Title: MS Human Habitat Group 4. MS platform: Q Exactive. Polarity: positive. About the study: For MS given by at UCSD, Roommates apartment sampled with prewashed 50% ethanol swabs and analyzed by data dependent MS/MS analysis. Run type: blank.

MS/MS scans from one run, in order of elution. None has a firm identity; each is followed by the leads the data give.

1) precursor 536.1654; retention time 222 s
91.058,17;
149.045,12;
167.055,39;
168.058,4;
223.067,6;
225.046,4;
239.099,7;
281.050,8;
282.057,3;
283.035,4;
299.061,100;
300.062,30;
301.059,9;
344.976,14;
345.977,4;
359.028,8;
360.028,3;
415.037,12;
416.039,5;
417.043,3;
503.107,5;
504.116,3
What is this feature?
Reads as siloxane background ion. Confidence 0.95.

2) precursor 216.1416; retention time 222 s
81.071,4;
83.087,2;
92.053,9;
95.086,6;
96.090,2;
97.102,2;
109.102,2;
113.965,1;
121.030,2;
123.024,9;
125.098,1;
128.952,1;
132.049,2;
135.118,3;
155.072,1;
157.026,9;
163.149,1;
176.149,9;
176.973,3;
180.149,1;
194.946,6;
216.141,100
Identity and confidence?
Low-mass fragments fit 97.102 C7H13+, 95.086 C7H11+.

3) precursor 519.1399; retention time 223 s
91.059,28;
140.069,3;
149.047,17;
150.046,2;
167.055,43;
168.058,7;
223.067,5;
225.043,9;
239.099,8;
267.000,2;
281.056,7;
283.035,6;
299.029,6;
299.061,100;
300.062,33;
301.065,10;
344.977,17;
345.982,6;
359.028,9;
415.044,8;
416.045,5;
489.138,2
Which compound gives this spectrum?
Reads as siloxane background ion. Confidence 0.95.

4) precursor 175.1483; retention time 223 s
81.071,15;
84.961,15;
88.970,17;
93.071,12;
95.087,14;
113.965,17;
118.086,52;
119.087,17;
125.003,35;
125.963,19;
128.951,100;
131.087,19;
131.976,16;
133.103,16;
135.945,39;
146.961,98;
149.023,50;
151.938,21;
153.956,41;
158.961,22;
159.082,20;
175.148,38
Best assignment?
Composition C13H19+; not identified further. A better scan would help confirm this. Some main peaks are unassigned, so the spectrum may be mixed.

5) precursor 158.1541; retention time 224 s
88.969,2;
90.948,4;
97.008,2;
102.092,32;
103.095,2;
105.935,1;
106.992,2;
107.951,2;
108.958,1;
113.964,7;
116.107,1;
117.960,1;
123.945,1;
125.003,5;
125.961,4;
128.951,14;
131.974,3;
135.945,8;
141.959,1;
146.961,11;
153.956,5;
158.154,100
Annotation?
Best ion formula, uncertain: C9H20NO+.

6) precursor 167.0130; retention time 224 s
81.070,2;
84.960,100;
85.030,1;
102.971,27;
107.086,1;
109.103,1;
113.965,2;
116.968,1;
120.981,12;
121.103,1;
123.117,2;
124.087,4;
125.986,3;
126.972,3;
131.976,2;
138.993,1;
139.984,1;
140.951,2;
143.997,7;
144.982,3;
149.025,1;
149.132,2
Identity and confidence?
Reads as inorganic or metal-containing ion. Confidence 0.80.

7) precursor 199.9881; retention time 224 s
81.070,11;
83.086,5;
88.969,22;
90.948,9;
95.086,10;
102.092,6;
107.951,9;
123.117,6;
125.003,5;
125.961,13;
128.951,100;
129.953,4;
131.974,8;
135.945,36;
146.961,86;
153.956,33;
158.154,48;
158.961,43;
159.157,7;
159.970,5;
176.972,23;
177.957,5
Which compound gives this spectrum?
Reads as inorganic or metal-containing ion. Confidence 0.80.

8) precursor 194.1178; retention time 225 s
81.070,6 C6H9+ (loss of C5H7NO2);
93.070,5 C7H9+ (loss of C4H7NO2);
95.087,4;
107.049,4 C7H7O+ (loss of C4H9NO);
107.087,3;
109.101,2 C8H13+ (loss of C3H3NO2);
111.969,2;
113.964,31;
121.103,3;
131.974,19;
133.101,3 C10H13+ (loss of CH3NO2);
135.044,44 C8H7O2+ (loss of C3H9N);
135.117,4 C10H15+ (loss of CHNO2);
136.047,4;
149.132,4;
149.961,3;
159.119,2;
170.973,3;
172.980,3;
177.127,3;
177.166,2;
194.117,100 precursor
Annotation?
Composition C11H16NO2+; not identified further. A better scan would help confirm this. Confidence 0.98.
